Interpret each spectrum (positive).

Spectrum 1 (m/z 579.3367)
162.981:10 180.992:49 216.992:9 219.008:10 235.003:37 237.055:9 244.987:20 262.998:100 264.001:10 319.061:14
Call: Best ion formula, uncertain: C28H52O10P+. This scan alone may not settle the call. RT 8.3 min.

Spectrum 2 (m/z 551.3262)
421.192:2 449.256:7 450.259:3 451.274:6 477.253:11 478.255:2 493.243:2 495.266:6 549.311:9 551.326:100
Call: Best ion formula, uncertain: C33H44FN2O4+. This scan alone may not settle the call. (p = 0.73). RT 8.4 min.
Chance of each structure for C33H43FN2O4 [M+H]+: Cc1nc2c(cc(C3CCC(C)(C)CC3)n2C)c(-c2cc(F)c3c(c2C)CCCO3)c1C(OC(C)(C)C)C(=O)O (27%); something else (73%)
Assigned peaks: 551.326 precursor; 495.266 C29H36FN2O4+ (loss of C4H8); 477.253 C29H34FN2O3+ (loss of C4H10O); 421.192 C25H26FN2O3+

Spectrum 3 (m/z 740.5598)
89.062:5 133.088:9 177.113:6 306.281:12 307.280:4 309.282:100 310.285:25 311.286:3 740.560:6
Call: C38H78NO12+; most likely C38H74O12 as [M+NH4]+. No structure assigned. This scan alone may not settle the call. (p = 0.76). RT 8.5 min.
Chance of each structure for C38H74O12 [M+NH4]+: CCCCCCCCC=CCCCCCCCC(=O)OCCOCCOCCOCCOCCOCCOCCOCCOCCOCCO (in silico) (16%); something else (84%)
Assigned peaks: 740.560 precursor; 309.282 C20H37O2+; 306.281 C20H36NO+; 177.113 C8H17O4+; 133.088 C6H13O3+

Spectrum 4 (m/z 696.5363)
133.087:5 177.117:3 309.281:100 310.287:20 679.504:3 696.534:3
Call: [M+NH4]+ of C36H70O11; a weak lead is CCCCCCCCC=CCCCCCCCC(=O)OCCOCCOCCOCCOCCOCCOCCOCCOCCO or something close to it. (p = 0.56). RT 8.5 min.
Chance of each structure for C36H70O11 [M+NH4]+: CCCCCCCCC=CCCCCCCCC(=O)OCCOCCOCCOCCOCCOCCOCCOCCOCCO (56%); something else (44%)
Assigned peaks: 696.534 precursor; 309.281 C20H37O2+; 133.087 C6H13O3+

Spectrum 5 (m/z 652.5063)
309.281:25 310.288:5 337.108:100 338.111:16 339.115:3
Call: Best ion formula, uncertain: C34H70NO10+. This scan alone may not settle the call. RT 8.5 min.

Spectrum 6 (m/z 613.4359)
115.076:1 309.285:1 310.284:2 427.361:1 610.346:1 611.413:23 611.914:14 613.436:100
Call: Best ion formula, uncertain: C32H62NaO9+. Another ion of the same compound would help confirm this. RT 8.5 min.

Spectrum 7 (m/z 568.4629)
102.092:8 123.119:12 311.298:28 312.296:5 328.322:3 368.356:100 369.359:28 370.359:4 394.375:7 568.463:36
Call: C33H62NO6+; most likely C33H61NO6 as [M+H]+. No structure assigned. (p = 0.88). RT 8.7 min.
Chance of each structure for C33H61NO6 [M+H]+: CCCCCCCCCCCCCCCCCC(=O)OCCN1C(C)(C)CC(OC(=O)CCC(=O)O)CC1(C)C (in silico) (22%); something else (78%)
Assigned peaks: 568.463 precursor; 368.356 C23H46NO2+; 311.298 C20H39O2+; 123.119 C9H15+; 102.092 C5H12NO+

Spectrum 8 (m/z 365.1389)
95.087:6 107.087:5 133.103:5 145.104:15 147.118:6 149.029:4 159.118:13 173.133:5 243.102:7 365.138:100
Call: Best ion formula, uncertain: C20H22NaO5+. This scan alone may not settle the call. (p = 0.59). RT 8.7 min.
Assigned peaks: 365.138 precursor; 173.133 C13H17+; 159.118 C12H15+; 147.118 C11H15+; 133.103 C10H13+; 107.087 C8H11+; 95.087 C7H11+

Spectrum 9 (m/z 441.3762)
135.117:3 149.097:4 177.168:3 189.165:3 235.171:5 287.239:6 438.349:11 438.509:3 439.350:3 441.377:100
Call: Best ion formula, uncertain: C30H49O2+. This scan alone may not settle the call. (p = 0.78). RT 8.9 min.
Chance of each structure for C30H48O2 [M+H]+: 11-oxo-alpha-amyrin, CC1CCC2(C)CCC3(C)C(=CC(=O)C4C5(C)CCC(O)C(C)(C)C5CCC43C)C2C1C (11%); 11-oxo-beta-amyrin, CC1(C)CCC2(C)CCC3(C)C(=CC(=O)C4C5(C)CCC(O)C(C)(C)C5CCC43C)C2C1 (9%); something else (80%)
Assigned peaks: 441.377 precursor; 287.239 C20H31O+; 235.171 C15H23O2+; 189.165 C14H21+; 149.097 C10H13O+; 135.117 C10H15+

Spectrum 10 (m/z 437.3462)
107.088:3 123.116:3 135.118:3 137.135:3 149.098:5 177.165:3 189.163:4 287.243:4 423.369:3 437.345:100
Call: The ion is C30H45O2+. This scan alone may not settle the call. (p = 0.90). RT 8.9 min.
Chance of each structure for C30H44O2 [M+H]+: CC1CCC2(C)CCC3(C)C(=CC(=O)C4C5(C)C=CC(=O)C(C)(C)C5CCC43C)C2C1C (in silico) (5%); CC1(C)CCC2(C)CCC3(C)C(C(=O)C=C4C5(C)C=CC(=O)C(C)(C)C5CCC43C)C2C1 (4%); CC1(C)CCC2(C)CCC3(C)C(=CC(=O)C4C5(C)C=CC(=O)C(C)(C)C5CCC43C)C2C1 (in silico) (3%); something else (88%)
Assigned peaks: 437.345 precursor; 189.163 C14H21+; 177.165 C13H21+; 149.098 C10H13O+; 135.118 C10H15+; 123.116 C9H15+

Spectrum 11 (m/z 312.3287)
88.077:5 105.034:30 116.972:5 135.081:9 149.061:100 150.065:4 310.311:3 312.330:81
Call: Best ion formula, uncertain: C20H42NO+. This scan alone may not settle the call. RT 8.9 min.

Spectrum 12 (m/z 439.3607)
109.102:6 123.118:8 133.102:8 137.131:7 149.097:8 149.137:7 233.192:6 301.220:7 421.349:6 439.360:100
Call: C30H47O2+; most likely C30H46O2 as [M+H]+. No structure assigned. This scan alone may not settle the call. (p = 0.86). RT 9.1 min.
Chance of each structure for C30H46O2 [M+H]+: CC1(CO)CCC2(C)CCC3(C)C(=CC(=O)C4C5(C)CC=CC(C)(C)C5CCC43C)C2C1 (6%); CC1CCC2(C)CCC3(C)C(=CC(=O)C4C5(C)CCC(=O)C(C)(C)C5CCC43C)C2C1C (5%); Olean-12-ene-3,11-dione, CC1(C)CCC2(C)CCC3(C)C(=CC(=O)C4C5(C)CCC(=O)C(C)(C)C5CCC43C)C2C1 (5%); something else (84%)
Assigned peaks: 439.360 precursor; 421.349 C30H45O+ (loss of H2O); 301.220 C20H29O2+; 233.192 C16H25O+; 149.097 C10H13O+; 137.131 C10H17+; 133.102 C10H13+; 123.118 C9H15+; 109.102 C8H13+

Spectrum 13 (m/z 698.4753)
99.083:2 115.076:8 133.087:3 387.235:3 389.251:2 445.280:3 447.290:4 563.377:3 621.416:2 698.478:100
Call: A weak lead: PC 30:4, C38H68NO8P, [M+H]+. This scan alone may not settle the call. (p = 0.66). RT 9.1 min.
Assigned peaks: 698.478 precursor; 563.377 C29H56O8P+; 447.290 C23H44O6P+; 115.076 C6H11O2+

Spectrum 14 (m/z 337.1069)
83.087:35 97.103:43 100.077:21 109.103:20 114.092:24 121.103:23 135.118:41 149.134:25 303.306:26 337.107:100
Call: Best ion formula, uncertain: C18H18NaO5+. This scan alone may not settle the call. RT 9.2 min.

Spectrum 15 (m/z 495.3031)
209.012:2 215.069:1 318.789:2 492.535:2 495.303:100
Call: The ion is C29H45NaO3P+. Another ion of the same compound would help confirm this. RT 9.3 min.

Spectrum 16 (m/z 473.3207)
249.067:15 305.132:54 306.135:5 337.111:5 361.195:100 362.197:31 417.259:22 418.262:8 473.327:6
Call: C29H46O3P+; most likely C29H45O3P as [M+H]+. No structure assigned. This scan alone may not settle the call. (p = 0.78). RT 9.3 min.
Chance of each structure for C29H45O3P [M+H]+: CC(C)(C)c1ccc(OP(C)(=O)Oc2ccc(C(C)(C)C)cc2C(C)(C)C)c(C(C)(C)C)c1 (20%); bis(2,4-ditert-butylphenyl) methyl phosphite, COP(Oc1ccc(C(C)(C)C)cc1C(C)(C)C)Oc1ccc(C(C)(C)C)cc1C(C)(C)C (11%); Cc1cc(C(C)(C)C)c(OP(O)Oc2ccc(C(C)(C)C)cc2C(C)(C)C)c(C(C)(C)C)c1 (9%); something else (60%)
Assigned peaks: 417.259 C25H38O3P+ (loss of C4H8); 361.195 C21H30O3P+; 305.132 C17H22O3P+; 249.067 C13H14O3P+

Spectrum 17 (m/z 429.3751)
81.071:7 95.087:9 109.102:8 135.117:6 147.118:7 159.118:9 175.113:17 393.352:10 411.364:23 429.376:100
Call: [M+H]+ of C29H48O2; a weak lead is CCC(CCC(C)C1CCC2C3C(=O)C=C4CC(O)CCC4(C)C3CCC12C)C(C)C or something close to it. Class: Steroids and steroid derivatives. (p = 0.51). RT 9.4 min.
Chance of each structure for C29H48O2 [M+H]+: CCC(CCC(C)C1CCC2C3C(=O)C=C4CC(O)CCC4(C)C3CCC12C)C(C)C (35%); CCC(CCC(C)C1CCC2C3C(C=O)=C4CC(O)CCC4(C)C3CCC12C)C(C)C (7%); Stigmastane-3,6-dione, CCC(CCC(C)C1CCC2C3CC(=O)C4CC(=O)CCC4(C)C3CCC12C)C(C)C (5%); something else (53%)
Assigned peaks: 429.376 precursor; 411.364 C29H47O+ (loss of H2O); 393.352 C29H45+ (loss of 2 H2O); 175.113 C12H15O+; 159.118 C12H15+; 147.118 C11H15+; 135.117 C10H15+; 109.102 C8H13+; 95.087 C7H11+; 81.071 C6H9+

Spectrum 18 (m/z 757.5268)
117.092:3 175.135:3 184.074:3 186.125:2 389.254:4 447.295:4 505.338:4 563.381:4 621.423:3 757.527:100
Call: Best ion formula, uncertain: C42H75N2NaO6P+. Another ion of the same compound would help confirm this. (p = 0.87). RT 9.4 min.
Assigned peaks: 757.527 precursor; 186.125 C11H17NNa+; 117.092 C6H13O2+

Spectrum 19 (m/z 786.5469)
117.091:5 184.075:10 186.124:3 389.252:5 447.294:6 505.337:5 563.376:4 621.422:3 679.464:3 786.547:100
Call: Best ion formula, uncertain: C44H78NNaO7P+. Another ion of the same compound would help confirm this. (p = 0.60). RT 9.6 min.
Assigned peaks: 786.547 precursor; 186.124 C11H17NNa+; 117.091 C6H13O2+

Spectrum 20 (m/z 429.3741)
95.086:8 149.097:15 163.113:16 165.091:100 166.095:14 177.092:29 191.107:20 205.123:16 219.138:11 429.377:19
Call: Best ion formula, uncertain: C29H49O2+. Class: Prenol lipids. This scan alone may not settle the call. (p = 0.89). RT 10.1 min.
Chance of each structure for C29H48O2 [M+H]+: C=C(C)CCCC(C)CCCC(C)CCCC1(C)CCc2c(C)c(O)c(C)c(C)c2O1 (30%); C=C(C)C(CCC(C)CCCC(C)C)CCC1(C)CCc2c(C)c(O)c(C)c(C)c2O1 (3%); something else (67%)
Assigned peaks: 429.377 precursor; 219.138 C14H19O2+; 205.123 C13H17O2+; 191.107 C12H15O2+; 177.092 C11H13O2+; 165.091 C10H13O2+; 163.113 C11H15O+; 149.097 C10H13O+; 95.086 C7H11+

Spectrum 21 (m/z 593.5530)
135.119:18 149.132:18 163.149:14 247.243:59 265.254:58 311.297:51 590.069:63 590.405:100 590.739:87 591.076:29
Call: The ion is C38H73O4+. This scan alone may not settle the call. Some main peaks are unassigned, so the spectrum may be mixed. RT 10.3 min.

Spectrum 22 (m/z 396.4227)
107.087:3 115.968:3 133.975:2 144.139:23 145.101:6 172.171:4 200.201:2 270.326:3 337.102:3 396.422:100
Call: Best ion formula, uncertain: C26H54NO+. (p = 0.73). RT 10.4 min.
Chance of each structure for C26H53NO [M+H]+: 16-methyl-N-octylheptadecanamide, CCCCCCCCNC(=O)CCCCCCCCCCCCCCC(C)C (9%); N-octadecyloctanamide, CCCCCCCCCCCCCCCCCCNC(=O)CCCCCCC (4%); something else (87%)
Assigned peaks: 396.422 precursor; 200.201 C12H26NO+; 172.171 C10H22NO+; 144.139 C8H18NO+; 107.087 C8H11+

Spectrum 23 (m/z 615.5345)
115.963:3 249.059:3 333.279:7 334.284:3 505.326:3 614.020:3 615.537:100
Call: The ion is C38H72NaO4+. Another ion of the same compound would help confirm this. RT 10.4 min.

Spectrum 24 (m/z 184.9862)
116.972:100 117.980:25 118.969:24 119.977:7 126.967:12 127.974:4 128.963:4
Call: Likely inorganic or metal-containing ion. (p = 0.80). RT 10.4 min.

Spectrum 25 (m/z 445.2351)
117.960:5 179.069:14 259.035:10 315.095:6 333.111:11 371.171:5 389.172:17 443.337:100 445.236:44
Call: Best ion formula, uncertain: C20H39NaO7P+. This scan alone may not settle the call. RT 10.6 min.

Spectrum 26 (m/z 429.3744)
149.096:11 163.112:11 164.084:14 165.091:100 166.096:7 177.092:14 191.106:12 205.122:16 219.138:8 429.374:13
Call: C29H49O2+; most likely C29H48O2 as [M+H]+. No structure assigned. (p = 0.74). RT 10.6 min.
Chance of each structure for C29H48O2 [M+H]+: C=C(C)CCCC(C)CCCC(C)CCCC1(C)CCc2c(C)c(O)c(C)c(C)c2O1 (30%); C=C(C)C(CCC(C)CCCC(C)C)CCC1(C)CCc2c(C)c(O)c(C)c(C)c2O1 (3%); something else (67%)
Assigned peaks: 429.374 precursor; 219.138 C14H19O2+; 205.122 C13H17O2+; 191.106 C12H15O2+; 177.092 C11H13O2+; 165.091 C10H13O2+; 163.112 C11H15O+; 149.096 C10H13O+

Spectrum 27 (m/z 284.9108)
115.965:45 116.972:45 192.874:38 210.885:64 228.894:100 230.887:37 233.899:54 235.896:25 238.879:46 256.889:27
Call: Likely inorganic or metal-containing ion. (p = 0.80). RT 10.7 min.

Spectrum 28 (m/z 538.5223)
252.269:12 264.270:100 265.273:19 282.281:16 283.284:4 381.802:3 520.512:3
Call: Likely the lipid Cer 34:1;O2 (C34H67NO3, [M+H]+). (p = 0.76). RT 10.8 min.
Assigned peaks: 282.281 C18H36NO+; 264.270 C18H34N+; 252.269 C17H34N+

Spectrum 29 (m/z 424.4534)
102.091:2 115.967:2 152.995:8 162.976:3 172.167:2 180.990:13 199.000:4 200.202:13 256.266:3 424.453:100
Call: The ion is C28H58NO+. This scan alone may not settle the call. RT 10.9 min.

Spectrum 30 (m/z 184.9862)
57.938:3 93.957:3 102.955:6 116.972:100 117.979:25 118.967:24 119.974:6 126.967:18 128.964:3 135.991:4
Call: Likely inorganic or metal-containing ion. (p = 0.80). RT 11.1 min.

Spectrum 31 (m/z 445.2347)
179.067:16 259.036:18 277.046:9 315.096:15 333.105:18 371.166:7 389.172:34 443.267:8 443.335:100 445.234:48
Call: Best ion formula, uncertain: C20H39NaO7P+. (p = 0.90). RT 11.1 min.
Assigned peaks: 445.234 precursor; 389.172 C16H31NaO7P+ (loss of C4H8); 333.105 C12H23NaO7P+; 315.096 C12H21NaO6P+; 277.046 C8H15NaO7P+; 259.036 C8H13NaO6P+; 179.067 C8H12NaO3+

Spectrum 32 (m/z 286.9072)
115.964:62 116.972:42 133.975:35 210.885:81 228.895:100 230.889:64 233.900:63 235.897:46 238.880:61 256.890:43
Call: Likely inorganic or metal-containing ion. (p = 0.80). RT 11.1 min.

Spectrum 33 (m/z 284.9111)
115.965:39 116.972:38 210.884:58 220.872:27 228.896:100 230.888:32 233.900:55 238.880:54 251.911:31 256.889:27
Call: Likely inorganic or metal-containing ion. (p = 0.80). RT 11.2 min.

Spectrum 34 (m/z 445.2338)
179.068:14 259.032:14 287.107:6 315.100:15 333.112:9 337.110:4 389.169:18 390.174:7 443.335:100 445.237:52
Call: Best ion formula, uncertain: C20H39NaO7P+. RT 11.6 min.

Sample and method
Species: Homo sapiens
Instrument: maXis
Preparation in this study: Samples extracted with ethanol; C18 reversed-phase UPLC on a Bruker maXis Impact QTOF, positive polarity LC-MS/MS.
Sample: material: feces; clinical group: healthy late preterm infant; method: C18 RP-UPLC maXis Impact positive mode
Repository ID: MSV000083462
